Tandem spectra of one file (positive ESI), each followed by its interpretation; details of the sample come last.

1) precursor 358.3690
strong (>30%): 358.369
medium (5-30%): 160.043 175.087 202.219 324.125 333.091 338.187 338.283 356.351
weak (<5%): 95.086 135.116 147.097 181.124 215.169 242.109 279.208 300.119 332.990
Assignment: Ion formula probably C22H48NO2+. A better scan would help confirm this. RT 4.6 min.

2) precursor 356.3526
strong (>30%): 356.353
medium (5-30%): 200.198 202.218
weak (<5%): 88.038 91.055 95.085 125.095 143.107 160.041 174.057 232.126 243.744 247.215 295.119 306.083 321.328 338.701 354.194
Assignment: Ion formula probably C22H46NO2+. A better scan would help confirm this. RT 4.6 min.

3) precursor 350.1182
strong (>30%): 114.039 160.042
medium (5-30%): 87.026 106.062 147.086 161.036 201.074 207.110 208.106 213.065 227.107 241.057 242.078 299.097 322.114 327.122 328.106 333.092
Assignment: Tentatively Ampicillin, CC1(C)SC2C(NC(=O)C(N)c3ccccc3)C(=O)N2C1C(=O)O or a related isomer (C16H19N3O4S, [M+H]+). (p = 0.58). RT 4.6 min.
Peak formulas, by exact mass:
87.026: C4H7S+
160.042: C6H10NO2S+
161.036: C8H5N2O2+
201.074: C13H13S+
208.106: C10H14N3O2+
213.065: C12H9N2O2+
227.107: C15H15O2+
333.092: C16H17N2O4S+ (loss of NH3)
Structure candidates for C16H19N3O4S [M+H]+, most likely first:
Ampicillin, CC1(C)SC2C(NC(=O)C(N)c3ccccc3)C(=O)N2C1C(=O)O 0.58
none of these 0.42

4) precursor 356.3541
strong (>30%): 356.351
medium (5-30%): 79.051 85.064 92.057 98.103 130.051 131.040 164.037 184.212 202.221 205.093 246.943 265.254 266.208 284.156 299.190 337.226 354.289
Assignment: Ion formula probably C22H46NO2+. A better scan would help confirm this. RT 4.6 min.

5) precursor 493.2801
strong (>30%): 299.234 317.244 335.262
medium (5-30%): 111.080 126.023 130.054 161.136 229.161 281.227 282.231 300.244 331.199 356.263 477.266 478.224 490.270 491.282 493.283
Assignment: Ion formula probably C27H41O8+. RT 4.7 min.

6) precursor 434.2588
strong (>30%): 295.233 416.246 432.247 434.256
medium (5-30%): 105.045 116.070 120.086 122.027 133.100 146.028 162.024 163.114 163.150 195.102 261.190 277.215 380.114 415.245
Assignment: Losses from the precursor: H2O to 416.246. Fragments with one fitting formula: 116.070 C5H10NO2+. No formula scored well. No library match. RT 4.7 min.

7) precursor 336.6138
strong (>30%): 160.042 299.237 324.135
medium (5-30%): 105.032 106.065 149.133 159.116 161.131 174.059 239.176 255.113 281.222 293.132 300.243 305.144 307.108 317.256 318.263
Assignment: No formula scored well. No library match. RT 4.7 min.

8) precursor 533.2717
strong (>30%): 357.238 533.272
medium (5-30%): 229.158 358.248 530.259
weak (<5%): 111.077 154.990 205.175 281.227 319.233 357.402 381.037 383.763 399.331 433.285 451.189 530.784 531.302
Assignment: Ion formula probably C27H42NaO9+. (p = 0.57). RT 4.7 min.
Peak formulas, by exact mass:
111.077: C5H12NaO+
281.227: C21H29+
357.238: C21H34NaO3+
451.189: C21H32NaO9+ (loss of C6H10)
533.272: precursor

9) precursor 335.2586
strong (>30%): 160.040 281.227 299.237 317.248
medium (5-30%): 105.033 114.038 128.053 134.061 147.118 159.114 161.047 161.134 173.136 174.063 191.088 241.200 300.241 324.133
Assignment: Likely formula C21H34O3 ([M+H]+, ion C21H35O3+). Much of the strong signal is not assigned to this ion. RT 4.7 min.

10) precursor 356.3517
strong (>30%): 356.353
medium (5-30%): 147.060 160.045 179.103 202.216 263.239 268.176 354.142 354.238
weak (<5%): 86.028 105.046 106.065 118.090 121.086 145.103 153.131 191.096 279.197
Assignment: Ion formula C22H46NO2+; adduct and structure open. A better scan would help confirm this. RT 4.7 min.

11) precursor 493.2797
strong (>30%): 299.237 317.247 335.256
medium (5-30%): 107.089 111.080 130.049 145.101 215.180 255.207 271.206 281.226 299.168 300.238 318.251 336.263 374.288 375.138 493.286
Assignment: Ion formula probably C27H41O8+. (p = 0.59). RT 4.7 min.
Peak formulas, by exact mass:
111.080: C7H11O+
145.101: C11H13+
215.180: C16H23+
271.206: C19H27O+
281.226: C21H29+
299.168: C12H27O8+
299.237: C21H31O+
317.247: C21H33O2+
335.256: C21H35O3+

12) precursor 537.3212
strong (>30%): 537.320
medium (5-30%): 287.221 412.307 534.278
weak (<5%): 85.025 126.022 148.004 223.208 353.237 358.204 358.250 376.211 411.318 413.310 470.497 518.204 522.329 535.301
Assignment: Likely formula C25H48N2O8S ([M+H]+, ion C25H49N2O8S+). Likely class: Fatty Acyls. (p = 0.90). RT 4.7 min.
Peak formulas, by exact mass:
126.022: C2H8NO3S+
287.221: C16H31O4+
353.237: C17H37O5S+
358.204: C18H32NO4S+
376.211: C18H34NO5S+
411.318: C23H43N2O4+
412.307: C23H42NO5+
537.320: precursor
Structure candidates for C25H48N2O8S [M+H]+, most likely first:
C[N+](C)(C)CC(CC(=O)[O-])OC(=O)CCCCCCCCCCCCCCC(=O)NCCS(=O)(=O)O (in silico) 0.19
none of these 0.81

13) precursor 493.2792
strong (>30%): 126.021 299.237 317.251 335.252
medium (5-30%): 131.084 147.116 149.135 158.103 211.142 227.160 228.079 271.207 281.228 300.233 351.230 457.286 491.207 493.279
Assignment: Ion formula probably C27H41O8+. (p = 0.57). RT 4.7 min.
Peak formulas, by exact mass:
131.084: C10H11+
147.116: C11H15+
271.207: C19H27O+
281.228: C21H29+
299.237: C21H31O+
317.251: C21H33O2+
351.230: C24H31O2+
493.279: precursor

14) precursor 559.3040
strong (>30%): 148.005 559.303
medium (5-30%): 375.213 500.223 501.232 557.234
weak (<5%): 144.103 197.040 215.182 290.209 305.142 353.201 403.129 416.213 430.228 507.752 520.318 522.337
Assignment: Likely formula C25H48N2O8S ([M+Na]+, ion C25H48N2NaO8S+). Another ion of the same compound would help confirm this. (p = 0.81). RT 4.7 min.
Peak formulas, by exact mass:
144.103: C7H14NO2+
215.182: C13H27S+
559.303: precursor

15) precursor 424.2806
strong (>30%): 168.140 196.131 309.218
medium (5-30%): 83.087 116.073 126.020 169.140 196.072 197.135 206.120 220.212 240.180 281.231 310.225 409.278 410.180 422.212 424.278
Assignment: Likely formula C22H37N3O5 ([M+H]+, ion C22H38N3O5+). A better scan would help confirm this. (p = 0.91). RT 4.7 min.
Peak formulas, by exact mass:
83.087: C6H11+
126.020: C5H4NO3+
168.140: C10H18NO+
196.072: C8H10N3O3+
196.131: C11H18NO2+
309.218: C17H29N2O3+
424.278: precursor

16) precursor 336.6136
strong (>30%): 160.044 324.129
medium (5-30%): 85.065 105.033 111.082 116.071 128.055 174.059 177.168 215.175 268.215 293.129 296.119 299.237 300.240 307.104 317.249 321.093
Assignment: Fragments with one fitting formula: 116.071 C5H10NO2+. No formula scored well. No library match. RT 4.7 min.

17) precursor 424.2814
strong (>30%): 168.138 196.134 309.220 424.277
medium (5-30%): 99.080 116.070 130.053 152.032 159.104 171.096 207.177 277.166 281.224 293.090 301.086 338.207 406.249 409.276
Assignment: Likely formula C22H37N3O5 ([M+H]+, ion C22H38N3O5+). A better scan would help confirm this. (p = 0.89). RT 4.8 min.
Peak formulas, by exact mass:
99.080: C6H11O+
116.070: C5H10NO2+
152.032: C7H6NO3+
168.138: C10H18NO+
196.134: C11H18NO2+
338.207: C17H28N3O4+ (loss of C5H10O)
424.277: precursor

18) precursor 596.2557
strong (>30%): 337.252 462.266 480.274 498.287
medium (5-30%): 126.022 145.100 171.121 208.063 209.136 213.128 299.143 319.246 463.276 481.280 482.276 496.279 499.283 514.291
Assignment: Tentatively 3-Sulfocholyltaurine, CC(CCC(=O)NCCS(=O)(=O)O)C1CCC2C3C(O)CC4CC(OS(=O)(=O)O)CCC4(C)C3CC(O)C12C or a related isomer (C26H45NO10S2, [M+H]+). (p = 0.52). RT 4.8 min.
Peak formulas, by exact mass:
126.022: C2H8NO3S+
145.100: C11H13+
171.121: C10H19S+
208.063: C7H14NO4S+
209.136: C13H21S+
299.143: C22H19O+
337.252: C24H33O+
463.276: C23H43O7S+
496.279: C23H46NO6S2+ (loss of C3O4)
498.287: C26H44NO6S+ (loss of H2O4S)
Structure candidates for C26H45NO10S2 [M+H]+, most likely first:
3-Sulfocholyltaurine, CC(CCC(=O)NCCS(=O)(=O)O)C1CCC2C3C(O)CC4CC(OS(=O)(=O)O)CCC4(C)C3CC(O)C12C 0.32
CC(CCC(=O)NCCS(=O)(=O)O)C1CCC2C3C(OS(=O)(=O)O)CC4CC(O)CCC4(C)C3CC(O)C12C 0.07
CC(CCC(=O)NCCS(=O)(=O)O)C1CCC2C3C(OS(=O)(=O)O)C(O)C4CC(O)CCC4(C)C3CCC12C 0.03
none of these 0.58

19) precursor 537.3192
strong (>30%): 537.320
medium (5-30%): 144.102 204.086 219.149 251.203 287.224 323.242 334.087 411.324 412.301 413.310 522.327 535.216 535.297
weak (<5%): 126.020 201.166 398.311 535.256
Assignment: Likely formula C25H48N2O8S ([M+H]+, ion C25H49N2O8S+). Likely class: Fatty Acyls. A better scan would help confirm this. (p = 0.82). RT 4.8 min.
Peak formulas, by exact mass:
126.020: C2H8NO3S+
144.102: C7H14NO2+
219.149: C13H19N2O+
251.203: C16H27O2+
398.311: C23H44NO2S+
411.324: C23H43N2O4+
413.310: C24H45O3S+
537.320: precursor
Structure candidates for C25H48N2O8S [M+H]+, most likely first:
C[N+](C)(C)CC(CC(=O)[O-])OC(=O)CCCCCCCCCCCCCCC(=O)NCCS(=O)(=O)O (in silico) 0.18
none of these 0.82

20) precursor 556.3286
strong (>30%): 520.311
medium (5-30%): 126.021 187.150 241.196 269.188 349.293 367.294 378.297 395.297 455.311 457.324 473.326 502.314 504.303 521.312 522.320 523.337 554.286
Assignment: Ion formula probably C29H50NO7S+. (p = 0.59). RT 4.8 min.
Peak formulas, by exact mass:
126.021: C2H8NO3S+
187.150: C11H23S+
269.188: C19H25O+
455.311: C29H43O4+
502.314: C29H44NO6+ (loss of H6OS)
504.303: C25H46NO7S+ (loss of C4H4)
520.311: C29H46NO5S+ (loss of 2 H2O)

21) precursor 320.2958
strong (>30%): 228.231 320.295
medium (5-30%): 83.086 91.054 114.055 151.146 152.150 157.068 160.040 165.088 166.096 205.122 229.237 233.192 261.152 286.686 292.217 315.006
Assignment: Ion formula probably C21H38NO+. RT 4.8 min.

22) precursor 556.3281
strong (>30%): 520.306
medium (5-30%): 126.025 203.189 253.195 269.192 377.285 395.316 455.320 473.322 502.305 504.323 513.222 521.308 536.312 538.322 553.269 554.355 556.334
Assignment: Ion formula probably C29H50NO7S+. Likely class: Steroids and steroid derivatives. A better scan would help confirm this. (p = 0.90). RT 4.8 min.
Peak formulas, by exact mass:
253.195: C19H25+
395.316: C24H43O4+
473.322: C29H45O5+ (loss of H5NO2S)
520.306: C29H46NO5S+ (loss of 2 H2O)
538.322: C29H48NO6S+ (loss of H2O)
556.334: precursor

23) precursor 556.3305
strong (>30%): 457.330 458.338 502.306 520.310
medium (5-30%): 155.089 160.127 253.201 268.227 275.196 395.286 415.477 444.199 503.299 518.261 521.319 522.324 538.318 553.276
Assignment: Ion formula probably C29H50NO7S+. A better scan would help confirm this. (p = 0.79). RT 4.9 min.
Peak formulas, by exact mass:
155.089: C9H15S+
268.227: C16H30NO2+
503.299: C26H47O7S+ (loss of C3H3N)
520.310: C29H46NO5S+ (loss of 2 H2O)
538.318: C29H48NO6S+ (loss of H2O)

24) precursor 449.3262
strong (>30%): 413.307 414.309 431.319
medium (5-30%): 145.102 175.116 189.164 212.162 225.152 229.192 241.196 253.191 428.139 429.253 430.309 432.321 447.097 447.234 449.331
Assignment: Ion formula probably C27H45O5+. (p = 0.83). RT 4.9 min.
Peak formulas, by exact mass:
145.102: C11H13+
189.164: C14H21+
241.196: C18H25+
413.307: C27H41O3+ (loss of 2 H2O)
431.319: C27H43O4+ (loss of H2O)
449.331: precursor

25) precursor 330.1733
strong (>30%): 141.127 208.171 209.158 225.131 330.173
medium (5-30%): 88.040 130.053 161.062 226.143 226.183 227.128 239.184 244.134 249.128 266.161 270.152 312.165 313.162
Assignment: Likely formula C16H27NO4S ([M+H]+, ion C16H28NO4S+). Likely class: Carboxylic acids and derivatives. (p = 0.85). RT 4.9 min.
Peak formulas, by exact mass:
88.040: C3H6NO2+
141.127: C9H17O+
161.062: C7H13O2S+
208.171: C13H22NO+
225.131: C13H21OS+
226.143: C12H20NO3+
227.128: C12H19O4+
239.184: C15H27S+ (loss of CHNO4)
270.152: C14H24NO2S+ (loss of C2H4O2)
312.165: C16H26NO3S+ (loss of H2O)
330.173: precursor

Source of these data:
Sample origin: Mus musculus
Acquired on: maXis
Preparation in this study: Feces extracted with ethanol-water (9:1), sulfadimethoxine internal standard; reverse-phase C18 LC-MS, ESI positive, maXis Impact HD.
Strain: C57Bl/6
Material: feces
Antibiotics: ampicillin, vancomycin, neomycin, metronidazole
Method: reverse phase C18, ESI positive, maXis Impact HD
Extract: ethanol-water (9:1)
Time: 6 months
Health: NASH, obesity, ABX
Treatment: high-fat diet
Project: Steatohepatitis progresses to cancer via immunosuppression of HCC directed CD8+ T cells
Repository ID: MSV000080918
